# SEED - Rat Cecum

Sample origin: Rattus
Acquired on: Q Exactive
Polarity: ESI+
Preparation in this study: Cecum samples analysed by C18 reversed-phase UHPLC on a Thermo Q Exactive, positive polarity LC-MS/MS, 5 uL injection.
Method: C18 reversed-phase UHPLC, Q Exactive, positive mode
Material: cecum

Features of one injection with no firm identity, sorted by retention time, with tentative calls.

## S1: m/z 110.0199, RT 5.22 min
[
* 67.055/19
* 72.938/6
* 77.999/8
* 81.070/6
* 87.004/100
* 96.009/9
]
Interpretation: Likely magnesium adduct ion: MgC2H4N3O+. This scan alone may not settle the call.

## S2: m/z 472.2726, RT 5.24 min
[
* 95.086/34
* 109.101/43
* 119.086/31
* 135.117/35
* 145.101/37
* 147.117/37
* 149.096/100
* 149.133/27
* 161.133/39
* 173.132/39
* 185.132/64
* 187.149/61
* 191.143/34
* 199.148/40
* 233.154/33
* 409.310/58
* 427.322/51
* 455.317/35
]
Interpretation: Candidate ion formulas, none certain: C24H42NO6S+, score 0.52. If C24H42NO6S+: fragments: 233.154 C15H21O2+, 199.148 C15H19+, 191.143 C13H19O+, 187.149 C14H19+, 185.132 C14H17+, 173.132 C13H17+, 161.133 C12H17+, 149.133 C11H17+, 149.096 C10H13O+, 147.117 C11H15+, 145.101 C11H13+, 135.117 C10H15+, 119.086 C9H11+, 109.101 C8H13+, 95.086 C7H11+. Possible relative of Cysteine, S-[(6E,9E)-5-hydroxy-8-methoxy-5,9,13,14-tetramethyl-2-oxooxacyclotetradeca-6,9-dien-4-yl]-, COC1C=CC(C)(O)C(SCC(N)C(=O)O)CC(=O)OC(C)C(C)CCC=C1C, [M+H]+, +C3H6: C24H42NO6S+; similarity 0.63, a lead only.

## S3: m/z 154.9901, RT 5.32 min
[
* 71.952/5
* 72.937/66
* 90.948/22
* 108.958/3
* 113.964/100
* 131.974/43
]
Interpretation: Likely inorganic or metal-containing ion.
